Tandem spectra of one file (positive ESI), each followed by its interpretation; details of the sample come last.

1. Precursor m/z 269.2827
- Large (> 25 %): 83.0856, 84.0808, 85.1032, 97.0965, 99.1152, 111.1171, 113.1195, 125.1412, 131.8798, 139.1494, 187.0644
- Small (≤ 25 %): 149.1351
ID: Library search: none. No formula scored well. By mass alone: 83.0856 C6H11+. Observed at 8.1 min.

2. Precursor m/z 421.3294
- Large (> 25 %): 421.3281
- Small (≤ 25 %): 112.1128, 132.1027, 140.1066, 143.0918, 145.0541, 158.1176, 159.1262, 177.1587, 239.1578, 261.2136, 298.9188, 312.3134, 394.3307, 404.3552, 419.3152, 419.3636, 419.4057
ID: Ion formula probably C24H46NaO4+. Another ion of the same compound would help confirm this. Observed at 8.3 min.

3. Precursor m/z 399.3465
- Large (> 25 %): 117.0914 [C6H13O2+], 265.2516 [C18H33O+]
- Small (≤ 25 %): 83.0832, 95.0864, 97.1002 [C7H13+], 109.0984, 121.1002 [C9H13+], 123.1100, 127.1472 [C9H19+], 135.1148, 139.1110 [C9H15O+], 167.1511, 181.1561, 219.2084, 247.2465, 266.2551, 283.2656, 363.3262
ID: Ion formula probably C24H47O4+. This scan alone may not settle the call. (p = 0.86). Observed at 8.3 min.
Structure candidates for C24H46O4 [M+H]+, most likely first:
- 12-hexanoyloxyoctadecanoic acid, CCCCCCC(CCCCCCCCCCC(=O)O)OC(=O)CCCCC: 0.03
- 9-hexanoyloxyoctadecanoic acid, CCCCCCCCCC(CCCCCCCC(=O)O)OC(=O)CCCCC: 0.03
- 10-hexanoyloxyoctadecanoic acid, CCCCCCCCC(CCCCCCCCC(=O)O)OC(=O)CCCCC: 0.03
- 2,2-bis(hydroxymethyl)butyl (Z)-octadec-9-enoate, CCCCCCCCC=CCCCCCCCC(=O)OCC(CC)(CO)CO: 0.03
- something else: 0.88

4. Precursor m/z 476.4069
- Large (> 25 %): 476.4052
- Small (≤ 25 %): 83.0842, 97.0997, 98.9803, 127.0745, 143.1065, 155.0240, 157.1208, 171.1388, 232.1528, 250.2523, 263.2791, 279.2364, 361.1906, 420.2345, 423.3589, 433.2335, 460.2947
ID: Ion formula probably C28H55NNaO3+. Another ion of the same compound would help confirm this. Observed at 8.4 min.

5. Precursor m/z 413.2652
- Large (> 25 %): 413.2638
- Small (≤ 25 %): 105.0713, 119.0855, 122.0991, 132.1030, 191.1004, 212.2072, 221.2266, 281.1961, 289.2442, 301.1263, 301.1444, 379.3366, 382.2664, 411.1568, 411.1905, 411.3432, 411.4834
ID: Ion formula probably C24H38NaO4+. This scan alone may not settle the call. Observed at 8.4 min.

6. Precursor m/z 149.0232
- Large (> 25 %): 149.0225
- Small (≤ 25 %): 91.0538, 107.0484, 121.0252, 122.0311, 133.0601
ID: Ion formula probably C8H5O3+. Observed at 8.4 min.

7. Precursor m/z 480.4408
- Large (> 25 %): 262.2529 [C18H32N+], 263.2547, 462.4297 [C30H56NO2+ (loss of H2O)]
- Small (≤ 25 %): 105.0645, 172.2066, 200.1865, 200.2066, 250.2492, 251.2536, 254.2787, 257.2744, 280.2647, 283.2867, 308.2936, 333.2802, 444.4214, 462.3678, 463.4350
ID: Tentatively the lipid Cer 30:2;O2 (C30H57NO3, [M+H]+). This scan alone may not settle the call. (p = 0.69). Observed at 8.4 min.

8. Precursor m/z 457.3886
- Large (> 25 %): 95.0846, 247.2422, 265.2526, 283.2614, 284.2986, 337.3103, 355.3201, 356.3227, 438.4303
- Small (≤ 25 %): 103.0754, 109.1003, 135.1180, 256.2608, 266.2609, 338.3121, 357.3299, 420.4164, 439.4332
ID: Ion formula probably C27H53O5+. Observed at 8.5 min.

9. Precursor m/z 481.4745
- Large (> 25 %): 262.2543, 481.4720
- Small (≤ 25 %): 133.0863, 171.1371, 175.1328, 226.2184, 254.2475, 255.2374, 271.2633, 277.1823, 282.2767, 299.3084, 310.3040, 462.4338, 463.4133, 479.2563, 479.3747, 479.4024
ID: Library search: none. No formula scored well. By mass alone: 171.1371 C10H19O2+. Observed at 8.5 min.

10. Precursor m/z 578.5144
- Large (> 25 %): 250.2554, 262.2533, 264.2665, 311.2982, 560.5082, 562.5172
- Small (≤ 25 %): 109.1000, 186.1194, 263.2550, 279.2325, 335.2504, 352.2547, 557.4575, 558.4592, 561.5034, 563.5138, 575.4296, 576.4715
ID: Ion formula C36H68NO4+; adduct and structure open. Observed at 8.6 min.

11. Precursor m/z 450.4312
- Large (> 25 %): 250.2532 [C17H32N+], 450.4264 [C29H56NO2+ (precursor)]
- Small (≤ 25 %): 127.1455, 133.0844, 135.1156 [C10H15+], 150.0588, 181.1547, 187.0695, 195.1233, 200.1980, 214.2184, 236.2339, 238.2521 [C16H32N+], 248.2426, 251.2595, 264.2687 [C18H34N+], 268.2692, 448.3995
ID: Probably Cer 29:1;O2, C29H57NO3, as [M+H-H2O]+. This scan alone may not settle the call. (p = 0.75). Observed at 8.6 min.

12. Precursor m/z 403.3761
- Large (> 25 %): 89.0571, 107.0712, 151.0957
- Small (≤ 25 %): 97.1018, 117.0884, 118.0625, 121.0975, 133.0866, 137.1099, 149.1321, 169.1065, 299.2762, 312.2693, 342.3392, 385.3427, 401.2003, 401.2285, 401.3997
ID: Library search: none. No formula scored well. By mass alone: 149.1321 C11H17+. Observed at 8.6 min.

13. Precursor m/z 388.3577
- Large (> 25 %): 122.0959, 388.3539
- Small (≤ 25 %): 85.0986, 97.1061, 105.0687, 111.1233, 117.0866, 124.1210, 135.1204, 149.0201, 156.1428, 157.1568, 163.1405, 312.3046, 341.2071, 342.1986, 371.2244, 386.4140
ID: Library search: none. No formula scored well. By mass alone: 122.0959 C8H12N+. Observed at 8.6 min.

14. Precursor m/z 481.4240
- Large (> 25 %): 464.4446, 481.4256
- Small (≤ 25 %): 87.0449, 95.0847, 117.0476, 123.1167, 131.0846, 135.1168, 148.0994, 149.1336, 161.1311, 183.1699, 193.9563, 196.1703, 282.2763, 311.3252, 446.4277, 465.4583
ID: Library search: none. No formula scored well. By mass alone: 135.1168 C10H15+, 123.1167 C9H15+. Observed at 8.6 min.

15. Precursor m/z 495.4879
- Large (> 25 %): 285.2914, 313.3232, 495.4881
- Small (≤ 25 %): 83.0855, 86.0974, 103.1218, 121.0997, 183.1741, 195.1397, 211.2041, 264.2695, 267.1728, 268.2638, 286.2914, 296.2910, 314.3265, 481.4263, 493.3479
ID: Ion formula probably C31H63N2O2+. This scan alone may not settle the call. Observed at 8.6 min.

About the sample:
Organism or sample type: Homo sapiens
Acquired on: maXis
Preparation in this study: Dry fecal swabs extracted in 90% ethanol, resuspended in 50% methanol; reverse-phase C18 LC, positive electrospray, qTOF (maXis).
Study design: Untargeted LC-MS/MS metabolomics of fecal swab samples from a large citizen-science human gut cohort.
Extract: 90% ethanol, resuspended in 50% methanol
Clinical group: unhealthy (not otherwise specified)
Material: feces
Data set: AmericanGut3K dataset
Repository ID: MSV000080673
